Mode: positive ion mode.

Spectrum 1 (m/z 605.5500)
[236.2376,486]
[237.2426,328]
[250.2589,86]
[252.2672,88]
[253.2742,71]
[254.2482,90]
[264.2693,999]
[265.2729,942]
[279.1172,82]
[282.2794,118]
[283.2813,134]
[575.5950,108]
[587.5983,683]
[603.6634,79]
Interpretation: Best ion formula, uncertain: C39H73O4+. Another ion of the same compound would help confirm this. RT = 8.5 min

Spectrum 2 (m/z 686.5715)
[149.0217,103]
[205.0812,52]
[279.1648,79]
[295.2412,57] C22H31+
[339.2776,56]
[339.2932,274] C24H37N+•
[363.2899,68] C23H39O3+
[365.2995,62]
[387.2865,184]
[391.2872,399]
[651.5375,274] C43H71O4+ (H2O + NH3 lost)
[669.5450,430] C43H73O5+ (NH3 lost)
[669.5757,138]
[686.5717,999] precursor
Interpretation: Best ion formula, uncertain: C43H76NO5+. Likely class: Glycerolipids. RT = 7.7 min

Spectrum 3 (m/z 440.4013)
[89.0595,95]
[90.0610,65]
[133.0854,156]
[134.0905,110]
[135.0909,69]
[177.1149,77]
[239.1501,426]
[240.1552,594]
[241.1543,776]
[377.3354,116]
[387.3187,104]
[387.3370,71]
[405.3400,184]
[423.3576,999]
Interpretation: Low-mass fragments fit 135.0909 C8H11N2+, 89.0595 C4H9O2+. No confident formula. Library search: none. RT = 2.1 min

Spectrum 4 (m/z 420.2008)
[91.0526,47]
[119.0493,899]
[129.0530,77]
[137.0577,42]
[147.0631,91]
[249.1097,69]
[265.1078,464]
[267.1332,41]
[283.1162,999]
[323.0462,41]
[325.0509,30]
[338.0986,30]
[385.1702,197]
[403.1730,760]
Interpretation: Neutral losses: NH3 to 403.1730. Formula candidates: C17H30N3O9+, score 0.16. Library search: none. RT = 0.6 min

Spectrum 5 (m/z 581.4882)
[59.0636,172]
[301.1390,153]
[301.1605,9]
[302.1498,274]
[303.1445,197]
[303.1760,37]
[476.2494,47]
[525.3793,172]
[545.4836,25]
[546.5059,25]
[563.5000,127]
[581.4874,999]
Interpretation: Best ion formula, uncertain: C34H65N2O5+. Another ion of the same compound would help confirm this. RT = 3.0 min

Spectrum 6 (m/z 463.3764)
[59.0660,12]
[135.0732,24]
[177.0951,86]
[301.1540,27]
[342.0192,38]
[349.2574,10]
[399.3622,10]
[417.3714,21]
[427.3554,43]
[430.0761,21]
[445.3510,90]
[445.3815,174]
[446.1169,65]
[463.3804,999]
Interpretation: Neutral losses: 2 H2O to 427.3554, CH2O2 to 417.3714. No confident formula. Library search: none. RT = 5.0 min

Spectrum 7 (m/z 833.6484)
[650.5858,121]
[774.5799,199] C44H82NNaO6P+ (C3H9N lost)
[833.6546,999] precursor
Interpretation: Likely the lipid SM 42:3;O2 (C47H91N2O6P, [M+Na]+). RT = 7.3 min

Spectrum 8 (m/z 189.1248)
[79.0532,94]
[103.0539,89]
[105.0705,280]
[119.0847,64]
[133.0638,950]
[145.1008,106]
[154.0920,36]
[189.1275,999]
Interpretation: Low-mass fragments fit 145.1008 C11H13+, 119.0847 C9H11+. No confident formula. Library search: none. RT = 1.6 min

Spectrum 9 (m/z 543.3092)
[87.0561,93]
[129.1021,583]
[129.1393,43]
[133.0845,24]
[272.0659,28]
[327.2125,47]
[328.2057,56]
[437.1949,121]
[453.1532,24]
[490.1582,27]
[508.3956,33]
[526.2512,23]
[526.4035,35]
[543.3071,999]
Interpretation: Low-mass fragments fit 129.1393 C7H17N2+, 87.0561 C3H7N2O+. No confident formula. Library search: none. RT = 0.7 min

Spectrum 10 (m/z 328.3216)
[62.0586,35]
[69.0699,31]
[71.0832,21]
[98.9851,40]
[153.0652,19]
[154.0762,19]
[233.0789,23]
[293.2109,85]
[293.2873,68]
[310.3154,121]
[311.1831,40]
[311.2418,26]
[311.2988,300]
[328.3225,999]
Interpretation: Ion formula C20H42NO2+; adduct and structure open. RT = 3.3 min

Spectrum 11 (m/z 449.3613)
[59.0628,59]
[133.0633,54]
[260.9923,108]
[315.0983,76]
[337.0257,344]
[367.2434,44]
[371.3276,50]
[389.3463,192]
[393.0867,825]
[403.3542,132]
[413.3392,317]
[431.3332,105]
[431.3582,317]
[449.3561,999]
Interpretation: Neutral losses: 2 H2O to 413.3392, CH2O2 to 403.3542. No confident formula. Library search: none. RT = 1.0 min

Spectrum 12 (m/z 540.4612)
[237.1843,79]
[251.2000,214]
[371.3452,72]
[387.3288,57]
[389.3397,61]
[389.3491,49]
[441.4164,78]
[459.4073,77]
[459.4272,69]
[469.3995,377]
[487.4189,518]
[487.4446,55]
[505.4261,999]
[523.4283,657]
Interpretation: Best ion formula, uncertain: C32H62NO5+. RT = 3.0 min

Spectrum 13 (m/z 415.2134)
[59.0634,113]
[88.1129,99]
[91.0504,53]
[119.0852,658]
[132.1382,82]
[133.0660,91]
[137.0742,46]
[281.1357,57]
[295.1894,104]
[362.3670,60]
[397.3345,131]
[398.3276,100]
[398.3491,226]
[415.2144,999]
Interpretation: Low-mass fragments fit 132.1382 C7H18NO+, 119.0852 C9H11+, 88.1129 C5H14N+. No confident formula. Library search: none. RT = 3.0 min

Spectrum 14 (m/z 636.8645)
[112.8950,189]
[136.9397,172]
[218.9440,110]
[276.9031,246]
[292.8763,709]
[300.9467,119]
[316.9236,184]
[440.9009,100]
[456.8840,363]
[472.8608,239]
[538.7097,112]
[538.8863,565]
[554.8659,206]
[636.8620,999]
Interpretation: Likely inorganic or metal-containing ion. RT = 0.4 min

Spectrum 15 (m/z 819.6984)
[184.0733,330] C5H15NO4P+
[185.0770,46]
[604.6071,50]
[612.6094,62]
[630.6122,34]
[636.6225,196]
[760.6173,500] C43H87NO7P+ (C3H9N lost)
[761.5935,999]
[763.6046,43]
[790.1150,78]
Interpretation: Best ion formula, uncertain: C46H96N2O7P+. RT = 7.8 min

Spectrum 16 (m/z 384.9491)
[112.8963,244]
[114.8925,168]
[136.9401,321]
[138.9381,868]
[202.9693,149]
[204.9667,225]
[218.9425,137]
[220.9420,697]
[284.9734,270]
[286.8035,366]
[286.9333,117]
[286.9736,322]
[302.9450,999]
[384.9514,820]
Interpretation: Likely inorganic or metal-containing ion. RT = 0.4 min

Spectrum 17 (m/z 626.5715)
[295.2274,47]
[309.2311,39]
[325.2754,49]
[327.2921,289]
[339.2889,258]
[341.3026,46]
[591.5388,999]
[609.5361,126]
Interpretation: Ion formula C38H76NO5+; adduct and structure open. RT = 8.2 min

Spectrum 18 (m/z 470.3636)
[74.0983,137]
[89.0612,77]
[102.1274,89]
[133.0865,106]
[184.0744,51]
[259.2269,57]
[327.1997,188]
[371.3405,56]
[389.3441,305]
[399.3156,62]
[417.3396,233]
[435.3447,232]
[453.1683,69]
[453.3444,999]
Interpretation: Low-mass fragments fit 133.0865 C6H13O3+, 102.1274 C6H16N+. No confident formula. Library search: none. RT = 0.9 min

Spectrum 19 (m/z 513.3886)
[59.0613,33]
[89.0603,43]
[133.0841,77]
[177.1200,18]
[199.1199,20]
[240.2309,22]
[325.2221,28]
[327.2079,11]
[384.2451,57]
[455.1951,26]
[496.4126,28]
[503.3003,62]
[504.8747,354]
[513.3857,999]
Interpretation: Low-mass fragments fit 89.0603 C4H9O2+, 59.0613 C2H7N2+. No confident formula. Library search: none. RT = 2.9 min

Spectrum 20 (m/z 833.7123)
[184.0732,999] C5H15NO4P+
[640.6061,92]
[650.5229,166]
[650.5832,132] C37H81NO5P+
[764.6033,115]
[774.5096,169]
[774.5626,97]
[774.6004,114]
[774.6459,72]
[775.6452,86]
[823.6492,54]
[823.6738,70]
Interpretation: Likely formula C47H97N2O7P ([M+H]+, ion C47H98N2O7P+). RT = 8.0 min

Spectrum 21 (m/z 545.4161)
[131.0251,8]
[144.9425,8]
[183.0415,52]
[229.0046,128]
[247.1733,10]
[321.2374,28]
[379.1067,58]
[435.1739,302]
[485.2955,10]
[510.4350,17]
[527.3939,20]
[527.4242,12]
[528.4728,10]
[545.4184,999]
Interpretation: Best ion formula, uncertain: C32H58NaO5+. Another ion of the same compound would help confirm this. RT = 2.9 min

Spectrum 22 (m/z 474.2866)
[59.0627,417]
[60.0664,48]
[111.0442,69] C6H7O2+
[119.0857,700] C9H11+
[133.0634,68]
[135.0804,111] C9H11O+
[161.1322,229] C12H17+
[261.1127,468] C15H17O4+
[263.1285,422] C15H19O4+
[305.1746,75] C18H25O4+
[397.2014,119] C24H29O5+ (C3H11NO lost)
[415.2112,60] C24H31O6+ (C3H9N lost)
[439.2491,999] C27H35O5+ (H2O + NH3 lost)
[457.2588,633] C27H37O6+ (NH3 lost)
Interpretation: Best ion formula, uncertain: C27H40NO6+. RT = 1.0 min

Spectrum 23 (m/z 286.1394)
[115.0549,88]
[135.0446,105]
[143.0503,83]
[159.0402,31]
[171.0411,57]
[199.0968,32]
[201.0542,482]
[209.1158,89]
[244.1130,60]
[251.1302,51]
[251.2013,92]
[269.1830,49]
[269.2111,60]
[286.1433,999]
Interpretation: Low-mass fragments fit 115.0549 C9H7+. Formula candidates: C12H20N3O5+, score 0.18. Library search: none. RT = 0.6 min

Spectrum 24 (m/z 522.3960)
[86.0970,61] C5H12N+
[104.1070,295] C5H14NO+
[124.9996,88] C2H6O4P+
[166.0621,35]
[184.0728,999] C5H15NO4P+
[258.1093,60] C8H21NO6P+
[339.2899,113] C21H39O3+
[445.2706,55]
[504.3460,875]
[520.6905,93]
Interpretation: Tentatively the lipid LPC O-19:1 (C27H56NO6P, [M+H]+). RT = 1.8 min

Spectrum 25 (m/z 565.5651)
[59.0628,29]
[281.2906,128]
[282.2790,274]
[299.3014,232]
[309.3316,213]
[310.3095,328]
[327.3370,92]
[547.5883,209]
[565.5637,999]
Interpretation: Best ion formula, uncertain: C36H73N2O2+. The call may need more than this one scan. RT = 8.5 min

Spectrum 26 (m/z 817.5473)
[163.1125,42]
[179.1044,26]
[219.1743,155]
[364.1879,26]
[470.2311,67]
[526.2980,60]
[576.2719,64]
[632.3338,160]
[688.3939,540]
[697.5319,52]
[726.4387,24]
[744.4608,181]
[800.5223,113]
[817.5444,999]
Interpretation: Neutral losses: NH3 to 800.5223. Low-mass fragments fit 163.1125 C11H15O+. No confident formula. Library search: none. RT = 5.0 min

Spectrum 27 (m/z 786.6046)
[184.0737,206] C5H15NO4P+
[728.5207,781] C40H75NO8P+ (C4H10 lost)
[786.5968,999] precursor
Interpretation: Best ion formula, uncertain: C44H85NO8P+. RT = 5.1 min

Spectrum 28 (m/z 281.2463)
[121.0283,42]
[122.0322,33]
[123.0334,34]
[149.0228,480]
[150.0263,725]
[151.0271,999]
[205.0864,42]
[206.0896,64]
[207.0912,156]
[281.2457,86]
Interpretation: Best ion formula, uncertain: C18H33O2+. The call may need more than this one scan. Some main peaks are unassigned, so the spectrum may be mixed. RT = 2.8 min

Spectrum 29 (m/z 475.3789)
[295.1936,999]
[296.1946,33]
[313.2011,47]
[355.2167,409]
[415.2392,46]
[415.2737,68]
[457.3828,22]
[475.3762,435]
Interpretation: Best ion formula, uncertain: C30H51O4+. Another ion of the same compound would help confirm this. Some main peaks are unassigned, so the spectrum may be mixed. RT = 2.3 min

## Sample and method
Organism: Homo sapiens
Clinical group: diabetic
Material: plasma
Method: reversed-phase LC-MS positive mode QTOF
Neuropathy: present
Project: Metabolomics Workbench ST000743 - GNPS - Metabolomics of bariatric weight loss
